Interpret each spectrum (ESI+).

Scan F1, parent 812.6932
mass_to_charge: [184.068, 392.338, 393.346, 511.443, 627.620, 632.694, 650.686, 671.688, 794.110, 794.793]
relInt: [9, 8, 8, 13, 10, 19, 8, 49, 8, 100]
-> Tentative composition C48H94NO8+. This scan alone may not settle the call. Some main peaks are unassigned, so the spectrum may be mixed. Retention 64.5 min.

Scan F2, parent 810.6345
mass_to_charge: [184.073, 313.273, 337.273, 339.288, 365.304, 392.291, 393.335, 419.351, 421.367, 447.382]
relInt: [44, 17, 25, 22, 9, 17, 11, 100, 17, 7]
label: ["C5H15NO4P+", "C19H37O3+", "C21H37O3+", "C21H39O3+", "C23H41O3+", "C20H43NO4P+", "C25H45O3+", "C27H47O3+", "C27H49O3+", "C29H51O3+"]
-> Tentative composition C47H89NO7P+. Likely class: Glycerophospholipids. Estimated probability 0.86. Retention 64.5 min.

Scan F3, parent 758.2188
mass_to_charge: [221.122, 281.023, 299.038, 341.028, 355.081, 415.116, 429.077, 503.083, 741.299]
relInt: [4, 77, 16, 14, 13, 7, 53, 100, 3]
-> Likely siloxane background ion. This scan alone may not settle the call. Estimated probability 0.93. Retention 64.5 min.

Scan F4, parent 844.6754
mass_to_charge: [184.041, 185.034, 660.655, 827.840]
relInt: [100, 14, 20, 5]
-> Tentative composition C48H95NO8P+. Retention 64.6 min.

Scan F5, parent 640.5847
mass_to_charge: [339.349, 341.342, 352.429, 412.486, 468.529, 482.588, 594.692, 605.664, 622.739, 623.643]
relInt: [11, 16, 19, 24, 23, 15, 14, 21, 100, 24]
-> Tentative composition C39H78NO5+. Retention 64.6 min.

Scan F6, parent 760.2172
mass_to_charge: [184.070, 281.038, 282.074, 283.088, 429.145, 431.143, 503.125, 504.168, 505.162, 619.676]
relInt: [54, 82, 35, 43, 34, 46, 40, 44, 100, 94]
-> Likely siloxane background ion. This scan alone may not settle the call. Estimated probability 0.93. Retention 64.7 min.

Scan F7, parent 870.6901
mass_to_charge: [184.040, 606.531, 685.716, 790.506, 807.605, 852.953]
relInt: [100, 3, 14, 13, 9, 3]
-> Tentative composition C50H97NO8P+. Retention 64.7 min.

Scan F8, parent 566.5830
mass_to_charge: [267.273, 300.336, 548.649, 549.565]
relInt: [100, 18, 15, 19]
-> Tentative composition C37H76NO2+. This scan alone may not settle the call. Some main peaks are unassigned, so the spectrum may be mixed. Retention 64.8 min.

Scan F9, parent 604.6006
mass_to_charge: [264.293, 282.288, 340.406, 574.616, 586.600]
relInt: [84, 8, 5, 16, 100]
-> Tentative composition C40H78NO2+. This scan alone may not settle the call. Some main peaks are unassigned, so the spectrum may be mixed. Retention 64.8 min.

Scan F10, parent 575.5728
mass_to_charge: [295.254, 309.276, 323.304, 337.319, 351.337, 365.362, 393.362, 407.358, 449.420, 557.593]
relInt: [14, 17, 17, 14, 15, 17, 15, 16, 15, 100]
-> Tentative composition C39H75O2+. This ion alone may not settle the call. Some main peaks are unassigned, so the spectrum may be mixed. Retention 64.9 min.

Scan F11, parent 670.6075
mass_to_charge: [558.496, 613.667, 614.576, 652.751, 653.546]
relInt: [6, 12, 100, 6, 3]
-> Likely inorganic or metal-containing ion. Estimated probability 0.65. Retention 64.9 min.

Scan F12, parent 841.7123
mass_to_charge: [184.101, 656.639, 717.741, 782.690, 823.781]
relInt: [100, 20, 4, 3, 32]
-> Likely the lipid SM 44:2;O2 (C49H97N2O6P, [M+H]+). This scan alone may not settle the call. Estimated probability 0.75. Retention 65.0 min.

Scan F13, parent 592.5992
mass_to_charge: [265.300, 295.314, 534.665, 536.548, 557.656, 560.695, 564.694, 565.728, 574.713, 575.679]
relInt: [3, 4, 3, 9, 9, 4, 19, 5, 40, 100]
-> Likely inorganic or metal-containing ion. Estimated probability 0.65. Retention 65.0 min.

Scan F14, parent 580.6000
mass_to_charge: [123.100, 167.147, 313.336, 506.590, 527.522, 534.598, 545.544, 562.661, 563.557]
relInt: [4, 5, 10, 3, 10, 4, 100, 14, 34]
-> Tentative composition C38H78NO2+. This scan alone may not settle the call. Some main peaks are unassigned, so the spectrum may be mixed. Retention 65.4 min.

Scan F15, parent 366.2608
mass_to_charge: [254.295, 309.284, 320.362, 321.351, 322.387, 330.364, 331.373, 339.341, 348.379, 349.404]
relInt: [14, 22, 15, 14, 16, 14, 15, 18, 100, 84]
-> Tentative composition C21H36NO4+. This scan alone may not settle the call. Retention 65.4 min.

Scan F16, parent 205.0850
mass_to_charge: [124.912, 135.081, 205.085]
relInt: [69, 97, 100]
label: [null, "C9H11O+ loss of C3H2O2", "precursor"]
-> Tentative composition C12H13O3+. This scan alone may not settle the call. Estimated probability 0.86. Retention 65.5 min.

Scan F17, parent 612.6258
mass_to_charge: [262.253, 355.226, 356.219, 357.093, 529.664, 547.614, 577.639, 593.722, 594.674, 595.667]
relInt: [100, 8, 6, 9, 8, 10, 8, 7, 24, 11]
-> Tentative composition C39H82NO3+. This ion alone may not settle the call. Retention 65.5 min.

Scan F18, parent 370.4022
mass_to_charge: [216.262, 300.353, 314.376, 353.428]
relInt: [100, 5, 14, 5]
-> Composition C24H52NO+; not identified further. This scan alone may not settle the call. Retention 65.5 min.

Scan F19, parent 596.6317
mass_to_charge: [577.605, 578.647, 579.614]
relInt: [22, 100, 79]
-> Tentative composition C39H82NO2+. Retention 65.5 min.

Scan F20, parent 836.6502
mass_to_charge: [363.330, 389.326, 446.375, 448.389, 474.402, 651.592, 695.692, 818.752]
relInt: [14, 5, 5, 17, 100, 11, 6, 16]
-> Tentative composition C49H91NO7P+. This scan alone may not settle the call. Retention 65.6 min.

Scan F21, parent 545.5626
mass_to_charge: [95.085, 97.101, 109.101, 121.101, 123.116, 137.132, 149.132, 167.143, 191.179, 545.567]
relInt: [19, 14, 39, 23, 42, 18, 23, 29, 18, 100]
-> Candidate ion formulas, none certain: C38H73O+ (score 0.87, explains 96%). Assuming C38H73O+: peaks explained: 191.179 C14H23+, 167.143 C11H19O+, 149.132 C11H17+, 137.132 C10H17+, 123.116 C9H15+, 121.101 C9H13+, 109.101 C8H13+, 97.101 C7H13+, 95.085 C7H11+. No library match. Retention 65.6 min.

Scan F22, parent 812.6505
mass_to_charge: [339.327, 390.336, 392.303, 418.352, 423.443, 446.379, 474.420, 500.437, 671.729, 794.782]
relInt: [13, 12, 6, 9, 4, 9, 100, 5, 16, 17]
label: [null, "C25H44NO2+", null, null, null, null, null, null, null, null]
-> Ion C47H91NO7P+, likely [M+H]+ of C47H90NO7P; structure open. Likely class: Glycerophospholipids. This scan alone may not settle the call. Estimated probability 0.92. Retention 65.7 min.

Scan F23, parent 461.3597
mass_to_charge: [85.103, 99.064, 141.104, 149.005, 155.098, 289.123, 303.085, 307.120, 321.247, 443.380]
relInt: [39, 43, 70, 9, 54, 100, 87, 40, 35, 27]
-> Composition C29H49O4+; not identified further. This scan alone may not settle the call. Some main peaks are unassigned, so the spectrum may be mixed. Retention 65.7 min.

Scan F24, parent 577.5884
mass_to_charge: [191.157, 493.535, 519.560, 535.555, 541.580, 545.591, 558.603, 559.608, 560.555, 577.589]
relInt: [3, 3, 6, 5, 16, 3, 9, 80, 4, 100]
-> Tentative composition C39H77O2+. This scan alone may not settle the call. Retention 65.8 min.

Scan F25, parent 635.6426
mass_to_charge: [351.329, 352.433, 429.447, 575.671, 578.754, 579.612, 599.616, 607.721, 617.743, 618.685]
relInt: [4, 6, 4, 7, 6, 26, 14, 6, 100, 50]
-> Likely inorganic or metal-containing ion. Estimated probability 0.65. Retention 65.8 min.

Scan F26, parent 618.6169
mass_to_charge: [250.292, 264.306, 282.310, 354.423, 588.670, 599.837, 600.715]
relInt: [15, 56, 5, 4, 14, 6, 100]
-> Tentative composition C41H80NO2+. This scan alone may not settle the call. Some main peaks are unassigned, so the spectrum may be mixed. Retention 65.8 min.

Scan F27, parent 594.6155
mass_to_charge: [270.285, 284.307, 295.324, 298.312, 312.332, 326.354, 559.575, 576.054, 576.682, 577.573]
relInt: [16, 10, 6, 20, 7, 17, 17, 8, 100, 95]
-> Composition C39H80NO2+; not identified further. This scan alone may not settle the call. Retention 65.9 min.

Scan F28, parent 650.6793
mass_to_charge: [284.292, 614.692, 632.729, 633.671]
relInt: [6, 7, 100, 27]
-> Likely inorganic or metal-containing ion. Estimated probability 0.65. Retention 66.0 min.

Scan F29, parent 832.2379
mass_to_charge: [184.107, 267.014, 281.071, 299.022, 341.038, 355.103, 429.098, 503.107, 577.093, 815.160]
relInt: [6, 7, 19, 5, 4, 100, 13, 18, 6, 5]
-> Likely siloxane background ion. This scan alone may not settle the call. Estimated probability 0.93. Retention 66.1 min.

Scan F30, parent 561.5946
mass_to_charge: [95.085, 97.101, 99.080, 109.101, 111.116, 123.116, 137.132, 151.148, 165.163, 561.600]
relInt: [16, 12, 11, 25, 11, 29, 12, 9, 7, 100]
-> Candidate ion formulas, none certain: C39H77O+ (score 0.74, explains 88%). If right, neutral C39H76O, [M+H]+. Assuming C39H77O+: assigned ions: 165.163 C12H21+, 151.148 C11H19+, 137.132 C10H17+, 123.116 C9H15+, 111.116 C8H15+, 109.101 C8H13+, 99.080 C6H11O+, 97.101 C7H13+, 95.085 C7H11+. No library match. Retention 66.1 min.

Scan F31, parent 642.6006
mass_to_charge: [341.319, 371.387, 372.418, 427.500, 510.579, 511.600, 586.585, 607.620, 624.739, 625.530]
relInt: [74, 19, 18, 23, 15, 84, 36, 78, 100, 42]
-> Tentative composition C39H80NO5+. Retention 66.1 min.

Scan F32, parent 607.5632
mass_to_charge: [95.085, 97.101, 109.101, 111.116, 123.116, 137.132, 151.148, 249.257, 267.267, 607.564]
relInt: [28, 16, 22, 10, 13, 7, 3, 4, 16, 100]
label: ["C7H11+", "C7H13+", "C8H13+", "C8H15+", "C9H15+", "C10H17+", "C11H19+", "C18H33+", "C18H35O+", "precursor"]
-> Composition C39H75O4+; not identified further. Likely class: Glycerolipids. Estimated probability 1.00. Retention 66.2 min.

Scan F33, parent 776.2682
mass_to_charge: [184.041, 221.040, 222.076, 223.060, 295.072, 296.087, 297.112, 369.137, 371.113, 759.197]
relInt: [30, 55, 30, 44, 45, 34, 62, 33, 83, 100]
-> Likely siloxane background ion. This scan alone may not settle the call. Estimated probability 0.93. Retention 66.3 min.

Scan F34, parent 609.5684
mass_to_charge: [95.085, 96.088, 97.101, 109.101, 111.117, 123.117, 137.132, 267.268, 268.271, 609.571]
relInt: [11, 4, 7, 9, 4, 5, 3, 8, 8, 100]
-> By mass alone: 137.132 C10H17+, 123.117 C9H15+, 111.117 C8H15+, 109.101 C8H13+, 97.101 C7H13+, 95.085 C7H11+. No formula scored well. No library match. Retention 66.3 min.

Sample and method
Source: Homo sapiens
Instrument: LTQ Orbitrap Velos
Method: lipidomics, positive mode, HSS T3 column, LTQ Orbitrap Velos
Treatment: mock infection
Material: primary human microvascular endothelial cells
Extract: MPLEx chloroform phase (lipids)
Time: 0 h
Study: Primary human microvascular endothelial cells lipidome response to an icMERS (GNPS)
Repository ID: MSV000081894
